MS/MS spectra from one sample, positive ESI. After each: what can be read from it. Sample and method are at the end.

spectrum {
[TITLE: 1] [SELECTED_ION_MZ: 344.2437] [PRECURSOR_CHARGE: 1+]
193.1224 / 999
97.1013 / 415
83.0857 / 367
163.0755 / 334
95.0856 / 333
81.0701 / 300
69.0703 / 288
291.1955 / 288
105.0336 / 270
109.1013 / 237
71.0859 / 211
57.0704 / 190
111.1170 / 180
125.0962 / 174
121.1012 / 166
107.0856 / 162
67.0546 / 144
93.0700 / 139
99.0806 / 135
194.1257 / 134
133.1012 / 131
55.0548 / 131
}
Ion formula probably C18H34NO5+. RT = 237 s.
Peaks:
  291.1955: C18H27O3+
  163.0755: C10H11O2+
  133.1012: C10H13+
  125.0962: C8H13O+
  121.1012: C9H13+
  111.1170: C8H15+
  109.1013: C8H13+
  107.0856: C8H11+
  105.0336: C7H5O+
  99.0806: C6H11O+
  97.1013: C7H13+
  95.0856: C7H11+
  93.0700: C7H9+
  83.0857: C6H11+
  81.0701: C6H9+
  71.0859: C5H11+
  69.0703: C5H9+
  67.0546: C5H7+
  57.0704: C4H9+
  55.0548: C4H7+

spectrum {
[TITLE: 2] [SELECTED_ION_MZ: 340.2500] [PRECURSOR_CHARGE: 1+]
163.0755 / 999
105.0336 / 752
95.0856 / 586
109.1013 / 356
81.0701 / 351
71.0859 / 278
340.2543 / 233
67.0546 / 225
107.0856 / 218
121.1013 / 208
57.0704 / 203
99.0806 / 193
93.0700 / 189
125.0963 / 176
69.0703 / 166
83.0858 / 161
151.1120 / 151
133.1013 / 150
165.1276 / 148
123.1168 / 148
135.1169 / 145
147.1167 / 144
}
Ion formula probably C19H34NO4+. A better scan would help confirm this. RT = 238 s.
Peaks:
  165.1276: C11H17O+
  163.0755: C10H11O2+
  151.1120: C10H15O+
  147.1167: C11H15+
  135.1169: C10H15+
  133.1013: C10H13+
  125.0963: C8H13O+
  123.1168: C9H15+
  121.1013: C9H13+
  109.1013: C8H13+
  107.0856: C8H11+
  105.0336: C7H5O+
  99.0806: C6H11O+
  95.0856: C7H11+
  93.0700: C7H9+
  83.0858: C6H11+
  81.0701: C6H9+
  71.0859: C5H11+
  69.0703: C5H9+
  67.0546: C5H7+
  57.0704: C4H9+

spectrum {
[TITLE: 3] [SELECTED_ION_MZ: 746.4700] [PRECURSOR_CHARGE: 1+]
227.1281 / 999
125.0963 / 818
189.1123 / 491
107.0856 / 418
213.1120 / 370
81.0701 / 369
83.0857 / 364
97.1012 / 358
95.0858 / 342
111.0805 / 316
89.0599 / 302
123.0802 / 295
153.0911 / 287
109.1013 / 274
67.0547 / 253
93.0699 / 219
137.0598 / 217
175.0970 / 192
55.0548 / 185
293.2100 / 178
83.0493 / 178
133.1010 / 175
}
By mass alone: 133.1010 C10H13+, 109.1013 C8H13+, 107.0856 C8H11+, 97.1012 C7H13+, 95.0858 C7H11+, 93.0699 C7H9+, 89.0599 C4H9O2+, 83.0857 C6H11+, 81.0701 C6H9+, 67.0547 C5H7+, 55.0548 C4H7+. Commonly read as 89.0599 (polyethylene glycol unit), though other structures fit. Tentative formulas, best first: C38H68NO13+ (score 0.14, explains 100%). RT = 239 s

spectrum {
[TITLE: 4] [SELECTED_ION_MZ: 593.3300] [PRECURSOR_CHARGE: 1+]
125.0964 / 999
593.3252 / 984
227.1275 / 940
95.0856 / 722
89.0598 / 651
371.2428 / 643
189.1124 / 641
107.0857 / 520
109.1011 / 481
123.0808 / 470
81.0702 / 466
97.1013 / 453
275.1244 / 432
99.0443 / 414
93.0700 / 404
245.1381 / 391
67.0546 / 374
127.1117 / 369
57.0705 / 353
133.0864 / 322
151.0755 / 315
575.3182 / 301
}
Likely formula C30H50O10 ([M+Na]+, ion C30H50NaO10+). Another ion of the same compound would help confirm this. RT = 239 s.
Peaks:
  593.3252: precursor
  575.3182: C30H48NaO9+
  275.1244: C14H20NaO4+
  245.1381: C12H21O5+
  227.1275: C12H19O4+
  189.1124: C9H17O4+
  151.0755: C9H11O2+
  133.0864: C6H13O3+
  127.1117: C8H15O+
  125.0964: C8H13O+
  123.0808: C8H11O+
  109.1011: C8H13+
  107.0857: C8H11+
  99.0443: C5H7O2+
  97.1013: C7H13+
  95.0856: C7H11+
  93.0700: C7H9+
  89.0598: C4H9O2+
  81.0702: C6H9+
  67.0546: C5H7+
  57.0705: C4H9+

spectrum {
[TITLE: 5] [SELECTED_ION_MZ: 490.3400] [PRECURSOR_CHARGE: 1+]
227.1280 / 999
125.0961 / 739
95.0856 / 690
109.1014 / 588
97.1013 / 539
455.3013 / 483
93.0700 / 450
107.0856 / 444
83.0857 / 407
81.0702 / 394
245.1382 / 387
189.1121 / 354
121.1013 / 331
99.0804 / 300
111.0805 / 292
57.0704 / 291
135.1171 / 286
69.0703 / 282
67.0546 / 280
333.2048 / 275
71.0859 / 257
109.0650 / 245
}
Mass differences fit H2O + NH3 to 455.3013. By mass alone: 135.1171 C10H15+, 121.1013 C9H13+, 109.1014 C8H13+, 107.0856 C8H11+, 97.1013 C7H13+, 95.0856 C7H11+, 93.0700 C7H9+, 83.0857 C6H11+, 81.0702 C6H9+, 71.0859 C5H11+, 69.0703 C5H9+, 67.0546 C5H7+, 57.0704 C4H9+. RT = 240 s

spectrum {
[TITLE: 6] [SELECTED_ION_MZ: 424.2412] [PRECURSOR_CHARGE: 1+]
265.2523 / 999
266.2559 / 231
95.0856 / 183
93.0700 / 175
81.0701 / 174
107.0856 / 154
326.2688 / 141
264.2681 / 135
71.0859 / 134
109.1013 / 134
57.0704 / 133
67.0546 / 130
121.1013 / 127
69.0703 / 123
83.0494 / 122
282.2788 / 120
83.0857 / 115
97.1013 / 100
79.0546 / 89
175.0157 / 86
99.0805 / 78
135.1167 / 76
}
By mass alone: 135.1167 C10H15+, 121.1013 C9H13+, 109.1013 C8H13+, 107.0856 C8H11+, 97.1013 C7H13+, 95.0856 C7H11+, 93.0700 C7H9+, 83.0857 C6H11+, 81.0701 C6H9+, 79.0546 C6H7+, 71.0859 C5H11+, 69.0703 C5H9+, 67.0546 C5H7+, 57.0704 C4H9+. RT = 243 s

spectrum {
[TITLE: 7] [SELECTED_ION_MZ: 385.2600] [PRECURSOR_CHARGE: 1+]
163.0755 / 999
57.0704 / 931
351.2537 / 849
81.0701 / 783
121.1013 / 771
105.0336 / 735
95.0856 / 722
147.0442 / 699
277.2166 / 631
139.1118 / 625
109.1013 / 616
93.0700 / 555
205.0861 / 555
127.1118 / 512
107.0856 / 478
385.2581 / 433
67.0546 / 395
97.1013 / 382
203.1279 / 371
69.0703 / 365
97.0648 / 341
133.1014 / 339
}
Ion formula probably C21H37O6+. RT = 244 s.
Peaks:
  385.2581: precursor
  277.2166: C18H29O2+
  205.0861: C12H13O3+
  203.1279: C10H19O4+
  163.0755: C10H11O2+
  147.0442: C9H7O2+
  139.1118: C9H15O+
  133.1014: C10H13+
  127.1118: C8H15O+
  121.1013: C9H13+
  109.1013: C8H13+
  107.0856: C8H11+
  105.0336: C7H5O+
  97.1013: C7H13+
  97.0648: C6H9O+
  95.0856: C7H11+
  93.0700: C7H9+
  81.0701: C6H9+
  69.0703: C5H9+
  67.0546: C5H7+
  57.0704: C4H9+

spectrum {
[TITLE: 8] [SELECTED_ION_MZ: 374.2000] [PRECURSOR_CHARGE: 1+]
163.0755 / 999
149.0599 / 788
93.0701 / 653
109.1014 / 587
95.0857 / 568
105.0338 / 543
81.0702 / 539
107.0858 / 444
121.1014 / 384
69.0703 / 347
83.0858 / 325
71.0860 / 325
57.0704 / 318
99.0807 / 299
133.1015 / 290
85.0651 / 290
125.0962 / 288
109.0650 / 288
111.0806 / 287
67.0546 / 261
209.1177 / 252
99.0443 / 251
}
By mass alone: 133.1015 C10H13+, 121.1014 C9H13+, 109.1014 C8H13+, 107.0858 C8H11+, 95.0857 C7H11+, 93.0701 C7H9+, 83.0858 C6H11+, 81.0702 C6H9+, 71.0860 C5H11+, 69.0703 C5H9+, 67.0546 C5H7+, 57.0704 C4H9+. Tentative formulas, best first: C18H32NO5S+ (score 0.45, explains 100%). RT = 245 s

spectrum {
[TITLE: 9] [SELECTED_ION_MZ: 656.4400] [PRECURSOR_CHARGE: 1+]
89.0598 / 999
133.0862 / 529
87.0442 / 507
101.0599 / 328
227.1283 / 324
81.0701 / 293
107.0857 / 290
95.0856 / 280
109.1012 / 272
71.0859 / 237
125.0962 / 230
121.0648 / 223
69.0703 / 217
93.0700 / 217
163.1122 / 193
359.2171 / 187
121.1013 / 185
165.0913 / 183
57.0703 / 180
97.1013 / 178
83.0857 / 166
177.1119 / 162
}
By mass alone: 163.1122 C11H15O+, 121.1013 C9H13+, 109.1012 C8H13+, 107.0857 C8H11+, 97.1013 C7H13+, 95.0856 C7H11+, 93.0700 C7H9+, 89.0598 C4H9O2+, 87.0442 C4H7O2+, 83.0857 C6H11+, 81.0701 C6H9+, 71.0859 C5H11+, 69.0703 C5H9+, 57.0703 C4H9+. Commonly read as 89.0598 (polyethylene glycol unit), though other structures fit. RT = 249 s

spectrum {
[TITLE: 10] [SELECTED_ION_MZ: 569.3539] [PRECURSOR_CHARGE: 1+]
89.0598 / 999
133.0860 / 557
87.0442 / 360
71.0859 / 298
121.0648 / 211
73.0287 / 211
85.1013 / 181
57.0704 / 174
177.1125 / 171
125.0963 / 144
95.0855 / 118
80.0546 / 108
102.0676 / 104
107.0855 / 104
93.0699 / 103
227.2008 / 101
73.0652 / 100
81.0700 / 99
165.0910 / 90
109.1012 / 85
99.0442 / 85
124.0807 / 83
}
By mass alone: 109.1012 C8H13+, 107.0855 C8H11+, 95.0855 C7H11+, 93.0699 C7H9+, 89.0598 C4H9O2+, 87.0442 C4H7O2+, 85.1013 C6H13+, 81.0700 C6H9+, 73.0652 C4H9O+, 73.0287 C3H5O2+, 71.0859 C5H11+, 57.0704 C4H9+. Commonly read as 89.0598 (polyethylene glycol unit), though other structures fit. Tentative formulas, best first: C27H53O12+ (score 0.10, explains 96%). RT = 249 s

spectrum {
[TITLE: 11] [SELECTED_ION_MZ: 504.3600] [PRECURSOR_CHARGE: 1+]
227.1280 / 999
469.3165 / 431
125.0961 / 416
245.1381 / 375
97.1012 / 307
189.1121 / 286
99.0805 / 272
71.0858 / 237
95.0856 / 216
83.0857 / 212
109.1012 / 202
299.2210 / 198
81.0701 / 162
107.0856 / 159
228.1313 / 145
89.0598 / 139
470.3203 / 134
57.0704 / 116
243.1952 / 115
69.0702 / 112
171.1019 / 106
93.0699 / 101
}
By mass alone: 109.1012 C8H13+, 107.0856 C8H11+, 97.1012 C7H13+, 95.0856 C7H11+, 93.0699 C7H9+, 89.0598 C4H9O2+, 83.0857 C6H11+, 81.0701 C6H9+, 71.0858 C5H11+, 69.0702 C5H9+, 57.0704 C4H9+. RT = 249 s

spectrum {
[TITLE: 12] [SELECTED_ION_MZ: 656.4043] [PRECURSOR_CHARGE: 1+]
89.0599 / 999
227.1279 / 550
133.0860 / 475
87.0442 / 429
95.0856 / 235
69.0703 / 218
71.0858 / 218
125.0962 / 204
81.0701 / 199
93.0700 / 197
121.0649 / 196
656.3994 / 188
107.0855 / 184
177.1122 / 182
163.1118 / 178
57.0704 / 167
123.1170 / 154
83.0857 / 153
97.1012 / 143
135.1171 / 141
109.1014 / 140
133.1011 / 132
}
By mass alone: 135.1171 C10H15+, 133.1011 C10H13+, 123.1170 C9H15+, 109.1014 C8H13+, 107.0855 C8H11+, 97.1012 C7H13+, 95.0856 C7H11+, 93.0700 C7H9+, 89.0599 C4H9O2+, 87.0442 C4H7O2+, 83.0857 C6H11+, 81.0701 C6H9+, 71.0858 C5H11+, 69.0703 C5H9+, 57.0704 C4H9+. Commonly read as 89.0599 (polyethylene glycol unit), though other structures fit. RT = 250 s

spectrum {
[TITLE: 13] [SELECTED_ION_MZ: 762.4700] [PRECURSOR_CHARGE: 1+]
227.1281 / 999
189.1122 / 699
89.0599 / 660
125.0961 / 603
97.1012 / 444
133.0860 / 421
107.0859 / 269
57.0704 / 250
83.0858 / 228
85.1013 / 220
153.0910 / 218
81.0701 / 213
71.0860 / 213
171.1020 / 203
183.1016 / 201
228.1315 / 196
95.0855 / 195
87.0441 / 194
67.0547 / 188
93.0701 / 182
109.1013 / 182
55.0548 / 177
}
By mass alone: 109.1013 C8H13+, 107.0859 C8H11+, 97.1012 C7H13+, 95.0855 C7H11+, 93.0701 C7H9+, 89.0599 C4H9O2+, 87.0441 C4H7O2+, 85.1013 C6H13+, 83.0858 C6H11+, 81.0701 C6H9+, 71.0860 C5H11+, 67.0547 C5H7+, 57.0704 C4H9+, 55.0548 C4H7+. Commonly read as 89.0599 (polyethylene glycol unit), though other structures fit. RT = 250 s

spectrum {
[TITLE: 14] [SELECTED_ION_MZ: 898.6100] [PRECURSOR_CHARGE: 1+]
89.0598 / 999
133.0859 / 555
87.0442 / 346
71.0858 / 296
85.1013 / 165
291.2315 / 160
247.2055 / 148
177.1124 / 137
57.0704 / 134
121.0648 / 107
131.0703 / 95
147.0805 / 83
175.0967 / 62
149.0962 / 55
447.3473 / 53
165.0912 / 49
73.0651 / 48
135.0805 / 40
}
Tentatively CCCCCCCCCc1ccc(OCCOCCOCCOCCOCCOCCOCCOCCOCCOCCOCCOCCOCCOCCOCCO)cc1 or a related isomer (C45H84O16, [M+NH4]+). RT = 264 s.
Peaks:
  447.3473: C28H47O4+
  291.2315: C19H31O2+
  247.2055: C17H27O+
  177.1124: C8H17O4+
  175.0967: C8H15O4+
  165.0912: C10H13O2+
  149.0962: C10H13O+
  147.0805: C10H11O+
  135.0805: C9H11O+
  133.0859: C6H13O3+
  131.0703: C6H11O3+
  121.0648: C8H9O+
  89.0598: C4H9O2+
  87.0442: C4H7O2+
  85.1013: C6H13+
  73.0651: C4H9O+
  71.0858: C5H11+
  57.0704: C4H9+
Candidates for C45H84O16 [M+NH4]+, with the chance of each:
  CCCCCCCCCc1ccc(OCCOCCOCCOCCOCCOCCOCCOCCOCCOCCOCCOCCOCCOCCOCCO)cc1 (0.39)
  CCC(C)CCC(CC)c1ccc(OCCOCCOCCOCCOCCOCCOCCOCCOCCOCCOCCOCCOCCOCCOCCO)cc1 (0.04)
  other (0.57)

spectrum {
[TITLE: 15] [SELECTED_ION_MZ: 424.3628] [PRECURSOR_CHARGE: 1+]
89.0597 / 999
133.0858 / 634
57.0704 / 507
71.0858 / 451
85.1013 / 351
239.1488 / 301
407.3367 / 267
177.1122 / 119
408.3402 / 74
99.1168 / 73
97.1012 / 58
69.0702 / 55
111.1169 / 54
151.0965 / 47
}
Tentatively Laureth-5, CCCCCCCCCCCCOCCOCCOCCOCCOCCO or a related isomer (C22H46O6, [M+NH4]+). Class: Organooxygen compounds. RT = 266 s.
Peaks:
  407.3367: C22H47O6+
  239.1488: C10H23O6+
  151.0965: C6H15O4+
  111.1169: C8H15+
  99.1168: C7H15+
  97.1012: C7H13+
  85.1013: C6H13+
  71.0858: C5H11+
  69.0702: C5H9+
  57.0704: C4H9+
Candidates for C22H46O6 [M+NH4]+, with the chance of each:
  Laureth-5, CCCCCCCCCCCCOCCOCCOCCOCCOCCO (0.69)
  CCCCCC(C)CCCCCOCCOCCOCCOCCOCCO (0.07)
  CCCCCCCCC(C)CCOCCOCCOCCOCCOCCO (0.06)
  CCCCCCC(C)CCCCOCCOCCOCCOCCOCCO (0.03)
  other (0.15)

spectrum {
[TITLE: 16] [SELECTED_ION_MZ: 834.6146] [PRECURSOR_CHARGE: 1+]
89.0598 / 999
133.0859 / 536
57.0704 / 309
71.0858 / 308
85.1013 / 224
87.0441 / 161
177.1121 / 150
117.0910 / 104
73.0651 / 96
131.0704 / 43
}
Likely formula C41H84O15 ([M+NH4]+, ion C41H88NO15+). Class: Organooxygen compounds. RT = 279 s.
Peaks:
  177.1121: C8H17O4+
  133.0859: C6H13O3+
  131.0704: C6H11O3+
  117.0910: C6H13O2+
  89.0598: C4H9O2+
  87.0441: C4H7O2+
  85.1013: C6H13+
  73.0651: C4H9O+
  71.0858: C5H11+
  57.0704: C4H9+
Candidates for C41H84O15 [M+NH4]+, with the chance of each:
  CCCCCCCCCCCCCOCCOCCOCCOCCOCCOCCOCCOCCOCCOCCOCCOCCOCCOCCO (0.28)
  CC(C)CCCCCCCCCCOCCOCCOCCOCCOCCOCCOCCOCCOCCOCCOCCOCCOCCOCCO (0.06)
  other (0.66)

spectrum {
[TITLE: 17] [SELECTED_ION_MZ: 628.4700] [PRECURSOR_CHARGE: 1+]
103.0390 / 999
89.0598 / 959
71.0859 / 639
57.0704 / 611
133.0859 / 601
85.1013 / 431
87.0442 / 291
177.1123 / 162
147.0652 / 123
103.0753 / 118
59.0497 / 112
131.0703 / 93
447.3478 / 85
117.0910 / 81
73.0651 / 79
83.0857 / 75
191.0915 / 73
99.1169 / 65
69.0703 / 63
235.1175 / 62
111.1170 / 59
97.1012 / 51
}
By mass alone: 111.1170 C8H15+, 103.0390 C4H7O3+, 99.1169 C7H15+, 97.1012 C7H13+, 89.0598 C4H9O2+, 87.0442 C4H7O2+, 85.1013 C6H13+, 83.0857 C6H11+, 71.0859 C5H11+, 69.0703 C5H9+, 59.0497 C3H7O+, 57.0704 C4H9+. Commonly read as 89.0598 (polyethylene glycol unit), though other structures fit. RT = 280 s

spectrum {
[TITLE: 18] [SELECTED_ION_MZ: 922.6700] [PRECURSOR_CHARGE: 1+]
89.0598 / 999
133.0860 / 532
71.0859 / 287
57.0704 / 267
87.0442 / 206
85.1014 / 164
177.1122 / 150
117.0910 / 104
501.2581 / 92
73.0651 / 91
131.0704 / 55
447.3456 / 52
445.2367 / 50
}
Tentatively CCCCCCCCCCCCCOCCOCCOCCOCCOCCOCCOCCOCCOCCOCCOCCOCCOCCOCCOCCOCCO or a related isomer (C45H92O17, [M+NH4]+). RT = 281 s.
Peaks:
  447.3456: C28H47O4+
  445.2367: C29H33O4+
  177.1122: C8H17O4+
  133.0860: C6H13O3+
  131.0704: C6H11O3+
  117.0910: C6H13O2+
  89.0598: C4H9O2+
  87.0442: C4H7O2+
  85.1014: C6H13+
  73.0651: C4H9O+
  71.0859: C5H11+
  57.0704: C4H9+
Candidates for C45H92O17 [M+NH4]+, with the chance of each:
  CCCCCCCCCCCCCOCCOCCOCCOCCOCCOCCOCCOCCOCCOCCOCCOCCOCCOCCOCCOCCO (0.33)
  CC(C)CCCCCCCCCCOCCOCCOCCOCCOCCOCCOCCOCCOCCOCCOCCOCCOCCOCCOCCOCCO (0.09)
  other (0.58)

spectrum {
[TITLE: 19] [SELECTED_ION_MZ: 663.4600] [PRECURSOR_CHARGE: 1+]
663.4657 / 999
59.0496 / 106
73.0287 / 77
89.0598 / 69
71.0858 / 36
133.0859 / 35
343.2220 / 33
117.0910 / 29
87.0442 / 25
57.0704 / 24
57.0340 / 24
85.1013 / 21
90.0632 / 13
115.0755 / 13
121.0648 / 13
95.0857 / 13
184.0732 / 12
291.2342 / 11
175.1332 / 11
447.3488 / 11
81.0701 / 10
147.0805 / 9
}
By mass alone: 95.0857 C7H11+, 89.0598 C4H9O2+, 87.0442 C4H7O2+, 85.1013 C6H13+, 81.0701 C6H9+, 73.0287 C3H5O2+, 71.0858 C5H11+, 59.0496 C3H7O+, 57.0704 C4H9+, 57.0340 C3H5O+. Commonly read as 89.0598 (polyethylene glycol unit), though other structures fit. RT = 284 s

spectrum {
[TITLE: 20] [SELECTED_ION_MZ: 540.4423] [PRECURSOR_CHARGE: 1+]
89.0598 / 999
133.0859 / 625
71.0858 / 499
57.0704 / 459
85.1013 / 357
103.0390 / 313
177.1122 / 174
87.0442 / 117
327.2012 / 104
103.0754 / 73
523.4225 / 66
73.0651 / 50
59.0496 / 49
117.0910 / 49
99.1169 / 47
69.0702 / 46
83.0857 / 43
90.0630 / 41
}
By mass alone: 103.0390 C4H7O3+, 89.0598 C4H9O2+, 87.0442 C4H7O2+, 85.1013 C6H13+, 71.0858 C5H11+, 57.0704 C4H9+. Commonly read as 89.0598 (polyethylene glycol unit), though other structures fit. RT = 287 s

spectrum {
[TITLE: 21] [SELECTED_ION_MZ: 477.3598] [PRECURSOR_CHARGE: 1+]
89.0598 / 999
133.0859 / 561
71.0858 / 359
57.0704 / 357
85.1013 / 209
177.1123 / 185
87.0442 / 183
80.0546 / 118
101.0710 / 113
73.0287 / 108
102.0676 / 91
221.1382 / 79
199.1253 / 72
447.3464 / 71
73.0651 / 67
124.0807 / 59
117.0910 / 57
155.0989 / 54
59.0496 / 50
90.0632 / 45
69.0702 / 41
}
By mass alone: 101.0710 C4H9N2O+, 89.0598 C4H9O2+, 87.0442 C4H7O2+, 85.1013 C6H13+, 73.0287 C3H5O2+, 71.0858 C5H11+, 59.0496 C3H7O+, 57.0704 C4H9+. Commonly read as 89.0598 (polyethylene glycol unit), though other structures fit. RT = 287 s

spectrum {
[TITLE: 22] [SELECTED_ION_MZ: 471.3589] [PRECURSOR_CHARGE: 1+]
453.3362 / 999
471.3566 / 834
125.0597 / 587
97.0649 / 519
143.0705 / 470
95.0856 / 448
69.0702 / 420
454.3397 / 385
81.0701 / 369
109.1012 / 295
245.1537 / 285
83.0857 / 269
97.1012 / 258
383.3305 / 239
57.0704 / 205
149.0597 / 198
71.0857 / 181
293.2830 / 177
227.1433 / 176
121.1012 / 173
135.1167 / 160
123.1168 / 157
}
By mass alone: 135.1167 C10H15+, 123.1168 C9H15+, 121.1012 C9H13+, 109.1012 C8H13+, 97.1012 C7H13+, 95.0856 C7H11+, 83.0857 C6H11+, 81.0701 C6H9+, 71.0857 C5H11+, 69.0702 C5H9+, 57.0704 C4H9+. RT = 297 s

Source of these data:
Species: Homo sapiens
MS platform: Q Exactive
Study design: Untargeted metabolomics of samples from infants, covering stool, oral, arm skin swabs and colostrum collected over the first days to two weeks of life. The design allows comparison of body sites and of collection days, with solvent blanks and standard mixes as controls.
Time: day 5
Material: arm skin swab
Extract: ethanol-water (9:1)
Method: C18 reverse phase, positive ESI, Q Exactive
